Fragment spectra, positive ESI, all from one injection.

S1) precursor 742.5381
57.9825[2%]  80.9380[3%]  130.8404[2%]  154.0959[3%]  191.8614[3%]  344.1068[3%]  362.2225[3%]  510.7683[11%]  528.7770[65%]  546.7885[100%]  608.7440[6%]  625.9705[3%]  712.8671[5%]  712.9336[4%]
Tentative composition C41H77NO8P+. A better scan would help confirm this. Much of the strong signal is not assigned to this ion. It comes off at 17.6 min.

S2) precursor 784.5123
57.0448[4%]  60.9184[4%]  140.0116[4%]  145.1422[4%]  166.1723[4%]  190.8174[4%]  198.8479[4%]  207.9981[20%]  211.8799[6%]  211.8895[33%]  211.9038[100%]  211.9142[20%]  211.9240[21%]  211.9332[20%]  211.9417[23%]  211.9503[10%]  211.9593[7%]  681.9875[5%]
Tentative composition C42H75NO10P+. Much of the strong signal is not assigned to this ion. It comes off at 18.0 min.

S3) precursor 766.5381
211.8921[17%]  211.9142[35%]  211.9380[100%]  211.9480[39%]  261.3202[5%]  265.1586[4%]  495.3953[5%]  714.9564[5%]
Tentative composition C43H77NO8P+. A better scan would help confirm this. Much of the strong signal is not assigned to this ion. It comes off at 17.6 min.

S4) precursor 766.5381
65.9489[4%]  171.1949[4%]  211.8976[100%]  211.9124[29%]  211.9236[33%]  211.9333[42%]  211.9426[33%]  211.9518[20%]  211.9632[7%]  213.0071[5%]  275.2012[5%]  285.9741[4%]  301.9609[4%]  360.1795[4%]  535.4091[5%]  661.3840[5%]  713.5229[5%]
Tentative composition C43H77NO8P+. A better scan would help confirm this. Much of the strong signal is not assigned to this ion. It comes off at 18.0 min.

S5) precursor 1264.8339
87.9735[2%]  292.0476[2%]  480.8415[10%]  491.4092[100%] [C31H55O4+]  505.4249[97%] [C32H57O4+]  519.3125[2%]  578.8190[4%]  643.5261[16%]  644.5303[17%]  655.4941[3%]  712.9263[3%]  716.8257[2%]  980.0488[3%]  1249.9174[3%]
A weak lead: CL 57:4, C66H120O17P2, [M+NH4]+. It comes off at 18.0 min.

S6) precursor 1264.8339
114.8842[3%]  153.8492[3%]  214.1017[3%]  218.9957[3%]  283.2268[3%]  341.1861[3%]  463.5013[3%]  480.8424[20%]  491.4093[100%] [C31H55O4+]  505.4251[98%] [C32H57O4+]  578.8180[15%]  712.6992[4%]  958.3288[3%]
A weak lead: CL 57:4, C66H120O17P2, [M+NH4]+. It comes off at 18.1 min.

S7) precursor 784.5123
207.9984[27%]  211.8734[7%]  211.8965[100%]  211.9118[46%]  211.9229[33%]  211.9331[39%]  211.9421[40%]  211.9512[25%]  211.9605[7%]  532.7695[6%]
Tentative composition C42H75NO10P+. Much of the strong signal is not assigned to this ion. It comes off at 17.7 min.

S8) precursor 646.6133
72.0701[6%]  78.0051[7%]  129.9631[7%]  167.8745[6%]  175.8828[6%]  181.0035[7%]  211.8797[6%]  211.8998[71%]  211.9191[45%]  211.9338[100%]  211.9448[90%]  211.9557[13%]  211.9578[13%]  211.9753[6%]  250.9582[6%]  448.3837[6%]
Likely inorganic or metal-containing ion. It comes off at 17.7 min.

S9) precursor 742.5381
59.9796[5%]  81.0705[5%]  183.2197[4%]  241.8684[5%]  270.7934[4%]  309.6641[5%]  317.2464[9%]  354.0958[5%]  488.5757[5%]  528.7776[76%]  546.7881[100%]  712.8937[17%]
Tentative composition C41H77NO8P+. A better scan would help confirm this. Much of the strong signal is not assigned to this ion. It comes off at 17.8 min.

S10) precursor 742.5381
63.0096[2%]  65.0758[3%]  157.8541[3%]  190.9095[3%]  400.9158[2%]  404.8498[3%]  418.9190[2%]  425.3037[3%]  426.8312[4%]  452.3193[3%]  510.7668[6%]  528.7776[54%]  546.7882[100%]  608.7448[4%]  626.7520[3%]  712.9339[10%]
Tentative composition C41H77NO8P+. A better scan would help confirm this. Much of the strong signal is not assigned to this ion. It comes off at 17.7 min.

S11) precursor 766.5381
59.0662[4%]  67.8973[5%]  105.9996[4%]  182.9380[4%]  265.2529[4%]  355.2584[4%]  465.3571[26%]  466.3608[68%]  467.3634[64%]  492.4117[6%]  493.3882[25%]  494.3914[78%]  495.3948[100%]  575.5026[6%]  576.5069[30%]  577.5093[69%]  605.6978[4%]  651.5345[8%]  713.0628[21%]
Tentative composition C43H77NO8P+. It comes off at 17.4 min.

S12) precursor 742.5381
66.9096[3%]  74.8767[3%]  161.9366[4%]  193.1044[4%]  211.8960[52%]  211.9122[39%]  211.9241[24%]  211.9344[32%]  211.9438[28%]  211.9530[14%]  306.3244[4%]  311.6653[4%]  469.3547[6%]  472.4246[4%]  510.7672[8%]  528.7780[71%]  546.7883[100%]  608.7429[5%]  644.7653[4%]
Tentative composition C41H77NO8P+. Much of the strong signal is not assigned to this ion. It comes off at 17.5 min.

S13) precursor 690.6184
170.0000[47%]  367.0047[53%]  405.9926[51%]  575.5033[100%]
Likely inorganic or metal-containing ion. A better scan would help confirm this. It comes off at 17.8 min.

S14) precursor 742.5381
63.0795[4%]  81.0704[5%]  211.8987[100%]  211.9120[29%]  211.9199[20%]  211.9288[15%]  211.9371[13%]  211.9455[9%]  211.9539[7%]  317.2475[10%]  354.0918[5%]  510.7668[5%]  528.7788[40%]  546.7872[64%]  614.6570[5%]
Tentative composition C41H77NO8P+. Much of the strong signal is not assigned to this ion. It comes off at 17.9 min.

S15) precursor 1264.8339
491.4091[100%] [C31H55O4+]  505.4247[91%] [C32H57O4+]  519.3096[4%]  617.5108[17%]  618.5146[16%]  655.4918[5%]  669.5212[4%]  670.5244[6%]  883.5681[5%]
A weak lead: CL 57:4, C66H120O17P2, [M+NH4]+. It comes off at 17.8 min.

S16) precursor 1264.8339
480.8422[7%]  491.4093[100%] [C31H55O4+]  505.4250[89%] [C32H57O4+]  617.5117[3%]  643.5272[19%]  644.5292[19%]  712.9826[4%]  713.0475[2%]
A weak lead: CL 57:4, C66H120O17P2, [M+NH4]+. It comes off at 17.9 min.

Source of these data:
Organism: Saccharomyces cerevisiae
MS platform: Q Exactive
Method: LC-MS PRM, Q Exactive HF, C18 reverse phase
Material: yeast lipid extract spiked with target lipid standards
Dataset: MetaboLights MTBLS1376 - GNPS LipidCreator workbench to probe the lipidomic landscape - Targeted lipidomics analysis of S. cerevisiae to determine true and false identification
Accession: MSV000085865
